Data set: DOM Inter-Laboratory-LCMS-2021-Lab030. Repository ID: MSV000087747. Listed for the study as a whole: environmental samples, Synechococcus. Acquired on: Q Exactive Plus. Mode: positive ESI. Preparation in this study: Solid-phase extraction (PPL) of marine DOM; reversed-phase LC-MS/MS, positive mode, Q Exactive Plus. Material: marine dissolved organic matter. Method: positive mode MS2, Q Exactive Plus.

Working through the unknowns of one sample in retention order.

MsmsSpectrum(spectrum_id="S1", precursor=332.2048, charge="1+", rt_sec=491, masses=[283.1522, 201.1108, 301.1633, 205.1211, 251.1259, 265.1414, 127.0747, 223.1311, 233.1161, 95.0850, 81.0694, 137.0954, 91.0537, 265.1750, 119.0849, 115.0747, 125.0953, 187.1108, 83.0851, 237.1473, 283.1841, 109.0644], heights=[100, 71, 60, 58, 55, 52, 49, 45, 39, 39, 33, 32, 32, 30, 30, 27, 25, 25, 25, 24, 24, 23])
Likely formula C16H26O6 ([M+NH4]+, ion C16H30NO6+). Confidence 0.82.
Fragment ions: 81.0694 C6H9+ | 83.0851 C6H11+ | 91.0537 C7H7+ | 95.0850 C7H11+ | 109.0644 C7H9O+ | 115.0747 C6H11O2+ | 119.0849 C9H11+ | 125.0953 C8H13O+ | 127.0747 C7H11O2+ | 137.0954 C9H13O+ | 187.1108 C13H15O+ | 201.1108 C10H17O4+ | 205.1211 C13H17O2+ | 223.1311 C13H19O3+ | 233.1161 C14H17O3+ | 237.1473 C14H21O3+ | 251.1259 C14H19O4+ | 265.1414 C15H21O4+ | 283.1522 C15H23O5+ | 301.1633 C15H25O6+

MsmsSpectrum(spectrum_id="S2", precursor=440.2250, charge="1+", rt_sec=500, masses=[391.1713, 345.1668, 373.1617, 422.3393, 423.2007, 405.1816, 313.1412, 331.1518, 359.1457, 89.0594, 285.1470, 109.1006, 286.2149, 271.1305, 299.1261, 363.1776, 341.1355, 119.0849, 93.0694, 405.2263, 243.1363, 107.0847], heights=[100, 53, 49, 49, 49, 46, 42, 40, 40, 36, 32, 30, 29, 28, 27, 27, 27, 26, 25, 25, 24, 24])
Composition C22H34NO8+; not identified further. Confidence 1.00.
Fragment ions: 89.0594 C4H9O2+ | 93.0694 C7H9+ | 107.0847 C8H11+ | 109.1006 C8H13+ | 119.0849 C9H11+ | 243.1363 C16H19O2+ | 286.2149 C19H28NO+ | 313.1412 C19H21O4+ | 331.1518 C19H23O5+ | 341.1355 C20H21O5+ | 345.1668 C20H25O5+ | 363.1776 C20H27O6+ | 373.1617 C21H25O6+

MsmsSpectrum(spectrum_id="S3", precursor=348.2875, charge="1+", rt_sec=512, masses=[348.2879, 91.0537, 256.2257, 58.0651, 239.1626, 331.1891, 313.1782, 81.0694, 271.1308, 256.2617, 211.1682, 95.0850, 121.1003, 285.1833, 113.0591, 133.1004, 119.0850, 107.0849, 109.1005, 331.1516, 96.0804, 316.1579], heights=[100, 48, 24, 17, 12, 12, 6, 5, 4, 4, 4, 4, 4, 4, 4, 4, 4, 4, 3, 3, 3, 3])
Fragments with one fitting formula: 133.1004 C10H13+, 121.1003 C9H13+, 119.0850 C9H11+, 113.0591 C6H9O2+, 109.1005 C8H13+, 107.0849 C8H11+, 96.0804 C6H10N+, 95.0850 C7H11+, 91.0537 C7H7+, 81.0694 C6H9+, 58.0651 C3H8N+. Candidate ion formulas, none certain: C22H38NO2+, score 0.45. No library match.

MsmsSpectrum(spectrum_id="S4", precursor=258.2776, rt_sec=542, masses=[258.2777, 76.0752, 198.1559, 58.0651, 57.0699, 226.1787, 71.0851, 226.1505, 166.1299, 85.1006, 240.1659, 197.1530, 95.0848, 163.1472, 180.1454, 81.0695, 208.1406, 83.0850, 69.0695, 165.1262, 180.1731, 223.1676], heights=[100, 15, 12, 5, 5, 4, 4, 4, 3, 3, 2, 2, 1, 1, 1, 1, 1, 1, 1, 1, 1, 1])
Likely formula C16H35NO ([M+H]+, ion C16H36NO+). Confidence 0.84.
Fragment ions: 57.0699 C4H9+ | 58.0651 C3H8N+ | 69.0695 C5H9+ | 71.0851 C5H11+ | 76.0752 C3H10NO+ | 81.0695 C6H9+ | 83.0850 C6H11+ | 85.1006 C6H13+ | 95.0848 C7H11+ | 258.2777 C16H36NO+ (precursor)

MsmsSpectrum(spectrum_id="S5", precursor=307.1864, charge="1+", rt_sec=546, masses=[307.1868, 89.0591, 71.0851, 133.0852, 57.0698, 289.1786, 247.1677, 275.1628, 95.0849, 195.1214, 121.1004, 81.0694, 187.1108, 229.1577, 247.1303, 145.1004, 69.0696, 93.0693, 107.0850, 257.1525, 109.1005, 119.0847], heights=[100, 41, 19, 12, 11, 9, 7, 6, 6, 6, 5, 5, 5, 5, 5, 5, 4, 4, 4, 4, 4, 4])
Fragments with one fitting formula: 133.0852 C6H13O3+, 121.1004 C9H13+, 109.1005 C8H13+, 107.0850 C8H11+, 95.0849 C7H11+, 93.0693 C7H9+, 89.0591 C4H9O2+, 81.0694 C6H9+, 71.0851 C5H11+, 69.0696 C5H9+, 57.0698 C4H9+. Candidate ion formulas, none certain: C16H28NaO4+, score 0.21. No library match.

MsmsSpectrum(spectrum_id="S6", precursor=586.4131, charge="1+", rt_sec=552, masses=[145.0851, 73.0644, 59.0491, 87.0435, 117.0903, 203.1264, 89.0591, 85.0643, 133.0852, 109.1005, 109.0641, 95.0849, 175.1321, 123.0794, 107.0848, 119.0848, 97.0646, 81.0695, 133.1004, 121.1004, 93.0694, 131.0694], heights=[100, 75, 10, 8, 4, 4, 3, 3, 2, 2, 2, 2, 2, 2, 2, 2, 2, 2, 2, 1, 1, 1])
Likely formula C28H56O11 ([M+NH4]+, ion C28H60NO11+). Confidence 0.75.
Fragment ions: 59.0491 C3H7O+ | 73.0644 C4H9O+ | 87.0435 C4H7O2+ | 117.0903 C6H13O2+ | 145.0851 C7H13O3+

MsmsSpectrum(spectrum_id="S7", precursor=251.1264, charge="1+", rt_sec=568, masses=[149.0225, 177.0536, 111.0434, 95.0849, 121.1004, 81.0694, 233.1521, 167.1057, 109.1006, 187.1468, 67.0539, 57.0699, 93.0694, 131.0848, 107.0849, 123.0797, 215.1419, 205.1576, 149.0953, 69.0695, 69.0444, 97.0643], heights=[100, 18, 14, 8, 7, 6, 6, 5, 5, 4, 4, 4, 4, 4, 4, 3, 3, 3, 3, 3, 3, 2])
Likely formula C14H18O4 ([M+H]+, ion C14H19O4+). Likely class: Benzene and substituted derivatives. Confidence 0.94.
Fragment ions: 57.0699 C4H9+ | 67.0539 C5H7+ | 81.0694 C6H9+ | 93.0694 C7H9+ | 95.0849 C7H11+ | 109.1006 C8H13+ | 111.0434 C6H7O2+ | 121.1004 C9H13+ | 131.0848 C10H11+ | 149.0225 C8H5O3+ | 167.1057 C10H15O2+ | 177.0536 C10H9O3+
Possible structures for C14H18O4 [M+H]+ (probability): 2-O-butyl 1-O-ethyl benzene-1,2-dicarboxylate, CCCCOC(=O)c1ccccc1C(=O)OCC, p=30% | 1-O-ethyl 2-O-(2-methylpropyl) benzene-1,2-dicarboxylate, CCOC(=O)c1ccccc1C(=O)OCC(C)C, p=4% | none of these, p=66%

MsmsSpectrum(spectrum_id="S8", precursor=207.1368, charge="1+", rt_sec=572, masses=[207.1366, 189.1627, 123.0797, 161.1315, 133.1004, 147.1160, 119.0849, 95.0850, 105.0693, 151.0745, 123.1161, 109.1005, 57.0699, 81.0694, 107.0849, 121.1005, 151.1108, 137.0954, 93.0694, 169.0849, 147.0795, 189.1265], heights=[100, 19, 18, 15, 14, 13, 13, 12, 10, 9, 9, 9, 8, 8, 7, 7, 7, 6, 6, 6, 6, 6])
Composition C13H19O2+; not identified further. Confidence 1.00.
Fragment ions: 57.0699 C4H9+ | 81.0694 C6H9+ | 93.0694 C7H9+ | 95.0850 C7H11+ | 105.0693 C8H9+ | 107.0849 C8H11+ | 109.1005 C8H13+ | 119.0849 C9H11+ | 121.1005 C9H13+ | 123.0797 C8H11O+ | 123.1161 C9H15+ | 133.1004 C10H13+ | 137.0954 C9H13O+ | 147.0795 C10H11O+ | 147.1160 C11H15+ | 151.0745 C9H11O2+ | 151.1108 C10H15O+ | 161.1315 C12H17+ | 189.1265 C13H17O+ | 207.1366 C13H19O2+ (precursor)

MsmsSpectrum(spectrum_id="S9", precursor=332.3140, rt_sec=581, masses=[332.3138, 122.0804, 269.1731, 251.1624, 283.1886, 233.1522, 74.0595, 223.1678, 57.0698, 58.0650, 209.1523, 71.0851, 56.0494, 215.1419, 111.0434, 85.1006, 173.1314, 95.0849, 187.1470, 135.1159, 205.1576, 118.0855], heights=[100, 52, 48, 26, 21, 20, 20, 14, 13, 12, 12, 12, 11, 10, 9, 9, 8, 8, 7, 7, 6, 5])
Fragments with one fitting formula: 122.0804 C4H12NO3+, 118.0855 C5H12NO2+, 111.0434 C6H7O2+, 95.0849 C7H11+, 85.1006 C6H13+, 74.0595 C3H8NO+, 71.0851 C5H11+, 58.0650 C3H8N+, 57.0698 C4H9+, 56.0494 C3H6N+. Formula: undetermined. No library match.

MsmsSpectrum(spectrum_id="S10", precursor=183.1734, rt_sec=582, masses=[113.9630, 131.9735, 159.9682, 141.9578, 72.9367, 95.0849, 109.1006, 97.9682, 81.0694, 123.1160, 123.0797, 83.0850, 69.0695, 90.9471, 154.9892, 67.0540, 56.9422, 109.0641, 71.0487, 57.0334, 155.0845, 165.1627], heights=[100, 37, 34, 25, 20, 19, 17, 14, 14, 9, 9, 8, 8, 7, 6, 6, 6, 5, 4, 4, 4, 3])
Likely formula C12H22O ([M+H]+, ion C12H23O+). Much of the strong signal is not assigned to this ion.

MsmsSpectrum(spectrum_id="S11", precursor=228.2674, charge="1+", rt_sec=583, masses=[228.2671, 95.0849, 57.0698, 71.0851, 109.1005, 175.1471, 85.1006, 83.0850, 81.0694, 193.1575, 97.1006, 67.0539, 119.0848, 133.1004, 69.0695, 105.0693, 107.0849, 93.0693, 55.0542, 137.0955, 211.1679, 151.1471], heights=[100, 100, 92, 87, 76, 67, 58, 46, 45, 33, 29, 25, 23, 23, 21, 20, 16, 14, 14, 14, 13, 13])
Composition C15H34N+; not identified further.

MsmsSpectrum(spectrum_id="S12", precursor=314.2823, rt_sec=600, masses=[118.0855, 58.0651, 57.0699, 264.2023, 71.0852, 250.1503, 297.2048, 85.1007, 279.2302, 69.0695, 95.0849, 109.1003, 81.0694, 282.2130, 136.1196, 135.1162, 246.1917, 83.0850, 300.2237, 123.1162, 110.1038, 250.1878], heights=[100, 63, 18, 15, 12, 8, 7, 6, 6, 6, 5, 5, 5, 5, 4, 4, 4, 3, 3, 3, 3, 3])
Fragments with one fitting formula: 109.1003 C8H13+, 95.0849 C7H11+, 85.1007 C6H13+, 71.0852 C5H11+, 69.0695 C5H9+, 58.0651 C3H8N+, 57.0699 C4H9+. Formula: undetermined. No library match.

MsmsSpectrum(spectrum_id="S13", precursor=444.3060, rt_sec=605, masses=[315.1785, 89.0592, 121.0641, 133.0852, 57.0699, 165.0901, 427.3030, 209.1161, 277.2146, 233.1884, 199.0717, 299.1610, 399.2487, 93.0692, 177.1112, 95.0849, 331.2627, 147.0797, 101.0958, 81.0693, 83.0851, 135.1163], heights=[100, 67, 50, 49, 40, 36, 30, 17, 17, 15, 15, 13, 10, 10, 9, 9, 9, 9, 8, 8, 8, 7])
Fragments with one fitting formula: 165.0901 C10H13O2+, 135.1163 C10H15+, 133.0852 C6H13O3+, 121.0641 C8H9O+, 101.0958 C6H13O+, 95.0849 C7H11+, 93.0692 C7H9+, 89.0592 C4H9O2+, 83.0851 C6H11+, 81.0693 C6H9+, 57.0699 C4H9+. Formula: undetermined. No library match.

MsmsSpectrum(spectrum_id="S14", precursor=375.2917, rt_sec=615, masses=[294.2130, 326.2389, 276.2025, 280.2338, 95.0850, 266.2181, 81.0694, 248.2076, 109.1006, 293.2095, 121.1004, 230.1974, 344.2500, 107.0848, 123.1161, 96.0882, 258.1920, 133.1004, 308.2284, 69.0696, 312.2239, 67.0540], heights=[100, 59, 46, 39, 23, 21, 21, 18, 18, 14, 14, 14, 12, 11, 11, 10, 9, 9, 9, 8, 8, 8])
Composition C20H40NO5+; not identified further. What was isolated is the M+1 isotope of that ion.

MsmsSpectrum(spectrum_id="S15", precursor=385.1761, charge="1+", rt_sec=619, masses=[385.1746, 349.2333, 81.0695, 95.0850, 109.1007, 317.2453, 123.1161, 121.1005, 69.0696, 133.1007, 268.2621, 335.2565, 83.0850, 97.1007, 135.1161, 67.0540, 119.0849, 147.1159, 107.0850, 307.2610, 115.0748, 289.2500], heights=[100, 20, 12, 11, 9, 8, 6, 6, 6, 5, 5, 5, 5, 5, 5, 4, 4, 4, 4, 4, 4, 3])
Fragments with one fitting formula: 147.1159 C11H15+, 135.1161 C10H15+, 133.1007 C10H13+, 123.1161 C9H15+, 121.1005 C9H13+, 119.0849 C9H11+, 115.0748 C6H11O2+, 109.1007 C8H13+, 107.0850 C8H11+, 97.1007 C7H13+, 95.0850 C7H11+, 83.0850 C6H11+, 81.0695 C6H9+, 69.0696 C5H9+, 67.0540 C5H7+. Formula: undetermined. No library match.
